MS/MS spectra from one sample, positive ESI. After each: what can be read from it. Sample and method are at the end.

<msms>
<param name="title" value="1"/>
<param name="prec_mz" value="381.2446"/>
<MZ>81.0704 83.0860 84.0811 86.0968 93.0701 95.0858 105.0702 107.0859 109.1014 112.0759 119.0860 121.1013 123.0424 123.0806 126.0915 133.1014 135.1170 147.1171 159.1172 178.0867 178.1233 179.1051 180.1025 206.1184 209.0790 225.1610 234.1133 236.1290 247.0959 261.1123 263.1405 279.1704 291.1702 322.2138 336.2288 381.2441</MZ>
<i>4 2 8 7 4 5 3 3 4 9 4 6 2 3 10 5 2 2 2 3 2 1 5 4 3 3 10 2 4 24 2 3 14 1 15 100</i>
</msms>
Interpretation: By mass alone: 159.1172 C12H15+, 147.1171 C11H15+, 135.1170 C10H15+, 133.1014 C10H13+, 121.1013 C9H13+, 119.0860 C9H11+, 109.1014 C8H13+, 107.0859 C8H11+, 105.0702 C8H9+, 95.0858 C7H11+, 93.0701 C7H9+, 86.0968 C5H12N+, 84.0811 C5H10N+, 83.0860 C6H11+, 81.0704 C6H9+. Formula: undetermined. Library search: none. Retention time: 769 s.

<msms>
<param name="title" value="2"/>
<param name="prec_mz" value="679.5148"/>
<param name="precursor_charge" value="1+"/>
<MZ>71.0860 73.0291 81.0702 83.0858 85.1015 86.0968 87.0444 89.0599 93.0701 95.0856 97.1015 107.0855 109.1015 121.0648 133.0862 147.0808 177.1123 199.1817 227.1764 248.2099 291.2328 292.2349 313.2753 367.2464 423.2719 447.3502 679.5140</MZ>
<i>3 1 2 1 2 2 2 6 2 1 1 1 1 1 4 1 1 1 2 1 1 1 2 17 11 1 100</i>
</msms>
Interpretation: By mass alone: 109.1015 C8H13+, 97.1015 C7H13+, 93.0701 C7H9+, 89.0599 C4H9O2+, 87.0444 C4H7O2+, 86.0968 C5H12N+, 85.1015 C6H13+, 81.0702 C6H9+, 73.0291 C3H5O2+, 71.0860 C5H11+. Formula: undetermined. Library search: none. Retention time: 769 s.

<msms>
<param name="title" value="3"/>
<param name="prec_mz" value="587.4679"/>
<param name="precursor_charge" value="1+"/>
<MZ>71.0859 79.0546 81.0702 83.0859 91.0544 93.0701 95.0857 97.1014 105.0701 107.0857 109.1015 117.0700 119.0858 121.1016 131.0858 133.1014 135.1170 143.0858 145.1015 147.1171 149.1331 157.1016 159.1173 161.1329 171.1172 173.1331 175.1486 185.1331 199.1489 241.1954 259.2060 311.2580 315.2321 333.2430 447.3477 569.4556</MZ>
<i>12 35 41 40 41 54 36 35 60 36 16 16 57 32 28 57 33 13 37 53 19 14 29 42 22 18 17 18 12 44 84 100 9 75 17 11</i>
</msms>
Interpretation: Best ion formula, uncertain: C37H63O5+. Confidence 0.56. Retention time: 772 s.
Annotated peaks: 71.0859 C5H11+ | 79.0546 C6H7+ | 81.0702 C6H9+ | 83.0859 C6H11+ | 91.0544 C7H7+ | 93.0701 C7H9+ | 95.0857 C7H11+ | 97.1014 C7H13+ | 105.0701 C8H9+ | 107.0857 C8H11+ | 109.1015 C8H13+ | 117.0700 C9H9+ | 119.0858 C9H11+ | 121.1016 C9H13+ | 131.0858 C10H11+ | 133.1014 C10H13+ | 135.1170 C10H15+ | 143.0858 C11H11+ | 145.1015 C11H13+ | 147.1171 C11H15+ | 149.1331 C11H17+ | 157.1016 C12H13+ | 159.1173 C12H15+ | 161.1329 C12H17+ | 171.1172 C13H15+ | 173.1331 C13H17+ | 175.1486 C13H19+ | 185.1331 C14H17+ | 199.1489 C15H19+ | 241.1954 C18H25+ | 259.2060 C18H27O+ | 311.2580 C19H35O3+ | 315.2321 C21H31O2+ | 333.2430 C21H33O3+ | 447.3477 C28H47O4+ | 569.4556 C37H61O4+ (loss of H2O)

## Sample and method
Source given for the study: Solanum lycopersicum
Mass spectrometer: Q Exactive
This injection: extract: methanol-water (1:1); method: Scherzo column, positive ESI, Q Exactive; material: soil
Dataset: Tomato Endophyte Positive Mode
Keywords: Tomato, Endophyte
MassIVE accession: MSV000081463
